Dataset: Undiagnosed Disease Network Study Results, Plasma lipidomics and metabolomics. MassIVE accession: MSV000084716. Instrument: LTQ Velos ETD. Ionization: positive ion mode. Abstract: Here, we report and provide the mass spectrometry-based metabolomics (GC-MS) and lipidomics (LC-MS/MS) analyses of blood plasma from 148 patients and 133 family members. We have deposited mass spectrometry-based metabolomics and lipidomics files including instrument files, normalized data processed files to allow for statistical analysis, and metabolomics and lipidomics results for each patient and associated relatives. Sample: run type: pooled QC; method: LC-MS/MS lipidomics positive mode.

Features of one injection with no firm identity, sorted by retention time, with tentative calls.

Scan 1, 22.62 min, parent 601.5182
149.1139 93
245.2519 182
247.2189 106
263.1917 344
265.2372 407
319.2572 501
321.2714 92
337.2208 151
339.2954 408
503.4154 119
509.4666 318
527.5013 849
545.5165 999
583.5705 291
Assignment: Tentative composition C39H69O4+. A better scan would help confirm this. Some main peaks are unassigned, so the spectrum may be mixed.

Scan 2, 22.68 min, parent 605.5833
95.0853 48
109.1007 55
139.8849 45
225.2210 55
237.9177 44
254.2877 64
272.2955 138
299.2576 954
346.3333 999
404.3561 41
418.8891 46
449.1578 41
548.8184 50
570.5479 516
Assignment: Precursor loses H2O + NH3 to 570.5479. Low-mass fragments fit 109.1007 C8H13+. No confident formula. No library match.

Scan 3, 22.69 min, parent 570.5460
95.0853 235 C7H11+
97.1012 70 C7H13+
107.0855 27 C8H11+
109.1011 153 C8H13+
111.1172 39 C8H15+
121.1011 109 C9H13+
123.1168 86 C9H15+
135.1169 116 C10H15+
137.1325 43 C10H17+
149.1325 57 C11H17+
225.2214 144 C15H29O+
254.2858 72
272.2966 151
570.5470 999 C35H72NO4+ precursor
Assignment: Tentative composition C35H72NO4+. A better scan would help confirm this.

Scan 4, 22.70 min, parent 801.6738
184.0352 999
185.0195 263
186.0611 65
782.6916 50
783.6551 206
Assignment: Tentative composition C46H92N2O6P+. What was isolated is the M+2 isotope of that ion.

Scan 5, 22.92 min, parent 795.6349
146.9818 152 C2H5NaO4P+
184.0732 69
262.2528 48 C18H32N+
572.5760 23
590.5889 21
612.5682 999 C39H75NNaO2+ loss of C5H14NO4P
735.5247 22
736.5615 432 C41H80NNaO6P+ loss of C3H9N
795.6343 32 C44H89N2NaO6P+ precursor
Assignment: Likely formula C44H89N2O6P ([M+Na]+, ion C44H89N2NaO6P+). Class: Sphingolipids.

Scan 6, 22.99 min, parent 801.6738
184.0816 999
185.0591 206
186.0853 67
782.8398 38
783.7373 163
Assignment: Tentative composition C46H92N2O6P+. What was isolated is the M+2 isotope of that ion.

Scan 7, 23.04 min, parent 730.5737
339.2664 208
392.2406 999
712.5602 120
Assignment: Tentative composition C41H81NO7P+. A better scan would help confirm this.

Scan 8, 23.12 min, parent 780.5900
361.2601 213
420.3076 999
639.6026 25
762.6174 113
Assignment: Tentative composition C45H83NO7P+. A better scan would help confirm this.

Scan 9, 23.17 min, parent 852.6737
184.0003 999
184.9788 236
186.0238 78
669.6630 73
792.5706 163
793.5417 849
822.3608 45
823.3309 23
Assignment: Tentatively the lipid PC 42:3 (C50H94NO8P, [M+H-H2O]+). What was isolated is the M+2 isotope of that ion.

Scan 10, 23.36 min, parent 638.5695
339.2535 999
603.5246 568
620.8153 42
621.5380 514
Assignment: Tentative composition C39H76NO5+.

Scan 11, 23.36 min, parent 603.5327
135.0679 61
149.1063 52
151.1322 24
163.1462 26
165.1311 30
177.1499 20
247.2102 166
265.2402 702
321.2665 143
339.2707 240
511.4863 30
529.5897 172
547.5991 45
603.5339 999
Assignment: Tentative composition C39H71O4+. A better scan would help confirm this. Some main peaks are unassigned, so the spectrum may be mixed.

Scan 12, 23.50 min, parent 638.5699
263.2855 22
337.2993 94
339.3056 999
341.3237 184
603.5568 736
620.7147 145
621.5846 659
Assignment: Ion formula C39H76NO5+; adduct and structure open. A better scan would help confirm this.

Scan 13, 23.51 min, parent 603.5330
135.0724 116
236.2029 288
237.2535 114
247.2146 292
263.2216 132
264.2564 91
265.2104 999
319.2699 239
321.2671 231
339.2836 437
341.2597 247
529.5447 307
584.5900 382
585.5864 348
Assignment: Tentative composition C39H71O4+. Some main peaks are unassigned, so the spectrum may be mixed.

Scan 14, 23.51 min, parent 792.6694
264.2613 500
600.6464 40
612.6424 999 C43H82N+ loss of C5H8O7
614.6789 137
630.6514 266
Assignment: Likely the lipid HexCer 42:2;O2 (C48H91NO8, [M+H-H2O]+). A better scan would help confirm this.

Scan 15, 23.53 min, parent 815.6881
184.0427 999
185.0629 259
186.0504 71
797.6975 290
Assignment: Tentatively the lipid SM 42:2;O2 (C47H93N2O6P, [M+H]+). What was isolated is the M+2 isotope of that ion.

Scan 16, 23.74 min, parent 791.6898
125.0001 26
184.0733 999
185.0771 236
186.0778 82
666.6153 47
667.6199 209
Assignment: Tentatively the lipid SM 40:0;O2 (C45H93N2O6P, [M+H]+). What was isolated is the M+2 isotope of that ion.

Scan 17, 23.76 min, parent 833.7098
124.9998 42 C2H6O4P+
184.0732 999 C5H15NO4P+
650.5847 21
Assignment: Tentatively the lipid SM 42:0;O3 (C47H97N2O7P, [M+H]+).

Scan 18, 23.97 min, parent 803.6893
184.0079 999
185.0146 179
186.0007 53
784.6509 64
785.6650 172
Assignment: Tentative composition C46H94N2O6P+. What was isolated is the M+2 isotope of that ion.

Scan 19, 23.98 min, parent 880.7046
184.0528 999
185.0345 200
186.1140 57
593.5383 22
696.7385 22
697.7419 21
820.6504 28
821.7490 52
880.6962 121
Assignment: Tentatively the lipid PC O-44:5 (C52H96NO7P, [M+H]+). What was isolated is the M+2 isotope of that ion.

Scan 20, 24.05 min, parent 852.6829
184.0274 999 C8H9O3P+•
566.5335 30
792.5861 123
793.5777 99
Assignment: Tentative composition C50H95NO7P+. A better scan would help confirm this.

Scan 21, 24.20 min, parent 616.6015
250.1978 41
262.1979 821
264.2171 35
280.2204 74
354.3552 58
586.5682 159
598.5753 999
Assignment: Ion formula C41H78NO2+; adduct and structure open. A better scan would help confirm this. Some main peaks are unassigned, so the spectrum may be mixed.

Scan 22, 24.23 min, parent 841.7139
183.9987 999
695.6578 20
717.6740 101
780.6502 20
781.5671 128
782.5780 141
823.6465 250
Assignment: Tentative composition C49H98N2O6P+. A better scan would help confirm this.

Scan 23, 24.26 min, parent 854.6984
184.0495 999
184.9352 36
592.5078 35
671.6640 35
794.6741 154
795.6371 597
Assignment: Tentative composition C50H97NO7P+. A better scan would help confirm this.

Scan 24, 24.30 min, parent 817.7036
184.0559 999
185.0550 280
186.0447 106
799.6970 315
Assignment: Tentative composition C47H96N2O6P+. What was isolated is the M+2 isotope of that ion.

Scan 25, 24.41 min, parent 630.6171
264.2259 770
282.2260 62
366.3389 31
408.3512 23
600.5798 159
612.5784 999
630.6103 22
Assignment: Ion formula C42H80NO2+; adduct and structure open. A better scan would help confirm this.

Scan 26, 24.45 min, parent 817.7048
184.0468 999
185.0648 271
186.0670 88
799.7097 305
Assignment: Tentative composition C47H96N2O6P+. What was isolated is the M+2 isotope of that ion.

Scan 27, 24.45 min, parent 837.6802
146.9818 105 C2H5NaO4P+
614.6246 25
632.6340 23
654.6161 999
778.6082 423 C44H86NNaO6P+ loss of C3H9N
837.6842 63 C47H95N2NaO6P+ precursor
Assignment: Likely the lipid SM 42:1;O2 (C47H95N2O6P, [M+Na]+).

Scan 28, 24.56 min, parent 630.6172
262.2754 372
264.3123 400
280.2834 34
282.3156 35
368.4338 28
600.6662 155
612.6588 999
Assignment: Ion formula C42H80NO2+; adduct and structure open. A better scan would help confirm this. Some main peaks are unassigned, so the spectrum may be mixed.

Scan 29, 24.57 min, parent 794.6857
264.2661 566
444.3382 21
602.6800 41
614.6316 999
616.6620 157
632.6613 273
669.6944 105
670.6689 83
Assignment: Tentative composition C48H92NO7+.
